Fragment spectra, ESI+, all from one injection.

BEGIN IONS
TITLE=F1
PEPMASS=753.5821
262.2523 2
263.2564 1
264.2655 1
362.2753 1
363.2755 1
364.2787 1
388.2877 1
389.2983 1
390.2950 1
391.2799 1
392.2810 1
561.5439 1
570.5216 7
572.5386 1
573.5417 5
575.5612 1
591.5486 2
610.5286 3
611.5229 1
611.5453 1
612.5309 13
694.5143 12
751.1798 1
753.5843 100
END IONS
Likely formula C41H83N2O6P ([M+Na]+, ion C41H83N2NaO6P+). Likely class: Sphingolipids. This scan alone may not settle the call. tR 6.6 min.
Fragment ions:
m/z 264.2655 C16H35NNa+
m/z 390.2950 C22H41NNaO3+
m/z 694.5143 C38H74NNaO6P+ (loss of C3H9N)
m/z 753.5843 C41H83N2NaO6P+ precursor

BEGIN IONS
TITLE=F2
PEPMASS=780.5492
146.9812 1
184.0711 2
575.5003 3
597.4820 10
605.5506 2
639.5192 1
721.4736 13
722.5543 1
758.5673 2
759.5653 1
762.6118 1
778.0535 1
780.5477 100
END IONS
Probably PC 34:2, C42H80NO8P, as [M+Na]+. Another ion of the same compound would help confirm this. tR 6.4 min.
Fragment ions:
m/z 146.9812 C2H5NaO4P+
m/z 721.4736 C39H71NaO8P+ (loss of C3H9N)
m/z 780.5477 C42H80NNaO8P+ precursor

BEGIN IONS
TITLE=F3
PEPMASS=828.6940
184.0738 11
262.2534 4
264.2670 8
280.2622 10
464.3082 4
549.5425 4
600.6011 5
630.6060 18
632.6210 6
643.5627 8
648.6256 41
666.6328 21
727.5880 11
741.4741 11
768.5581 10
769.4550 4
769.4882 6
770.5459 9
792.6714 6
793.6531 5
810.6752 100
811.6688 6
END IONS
Ion formula C48H94NO9+; adduct and structure open. This scan alone may not settle the call. tR 6.6 min.

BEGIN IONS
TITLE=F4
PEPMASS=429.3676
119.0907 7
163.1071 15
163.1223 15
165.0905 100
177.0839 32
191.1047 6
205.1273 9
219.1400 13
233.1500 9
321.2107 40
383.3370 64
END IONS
Ion formula probably C29H49O2+. The call may need more than this one scan. tR 6.6 min.

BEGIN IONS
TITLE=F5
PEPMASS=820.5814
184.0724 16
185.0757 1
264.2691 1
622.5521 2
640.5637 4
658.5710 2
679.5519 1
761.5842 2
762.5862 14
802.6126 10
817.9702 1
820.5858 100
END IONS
Ion formula C47H83NO8P+; adduct and structure open. tR 6.6 min.

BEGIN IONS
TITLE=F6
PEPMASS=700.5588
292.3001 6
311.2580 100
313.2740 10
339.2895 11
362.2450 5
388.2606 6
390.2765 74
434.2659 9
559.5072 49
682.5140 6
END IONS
Formula candidates: C40H79NO6P+ 0.47. tR 6.6 min.

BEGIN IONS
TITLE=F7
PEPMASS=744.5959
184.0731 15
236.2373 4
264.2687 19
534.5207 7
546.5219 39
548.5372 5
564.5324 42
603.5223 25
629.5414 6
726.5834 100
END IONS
A weak lead: HexCer 36:1;O3, C42H81NO9, [M+H]+. tR 6.6 min.
Fragment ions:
m/z 184.0731 C9H12O4+•
m/z 236.2373 C16H30N+
m/z 264.2687 C18H34N+
m/z 534.5207 C35H68NO2+
m/z 546.5219 C36H68NO2+
m/z 548.5372 C36H70NO2+
m/z 564.5324 C36H70NO3+
m/z 603.5223 C35H71O7+
m/z 726.5834 C42H80NO8+ (loss of H2O)

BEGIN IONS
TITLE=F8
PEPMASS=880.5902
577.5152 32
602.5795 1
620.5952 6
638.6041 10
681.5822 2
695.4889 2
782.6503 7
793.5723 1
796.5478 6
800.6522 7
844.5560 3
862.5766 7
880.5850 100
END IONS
Likely formula C45H86NO13P ([M+H]+, ion C45H87NO13P+). Likely class: Glycerophospholipids. This scan alone may not settle the call. tR 6.4 min.
Candidates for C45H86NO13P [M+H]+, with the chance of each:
CCCCCCCCC=CCCCCCCCC(=O)OC(COC(=O)CCCCCCCCCCCCCCC)COP(=O)(O)OCCNCC1(O)OCC(O)C(O)C1O, p=0.33
not listed, p=0.67
Fragment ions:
m/z 577.5152 C37H69O4+
m/z 620.5952 C40H78NO3+
m/z 796.5478 C44H79NO9P+ (loss of CH8O4)
m/z 862.5766 C45H85NO12P+ (loss of H2O)
m/z 880.5850 C45H87NO13P+ precursor

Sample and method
Organism: Mus musculus
Study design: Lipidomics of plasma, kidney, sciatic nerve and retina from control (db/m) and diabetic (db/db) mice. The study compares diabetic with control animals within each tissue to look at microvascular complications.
Run details: material: sciatic nerve; enos background: +/+; health: diabetic; genotype: db/db
Study: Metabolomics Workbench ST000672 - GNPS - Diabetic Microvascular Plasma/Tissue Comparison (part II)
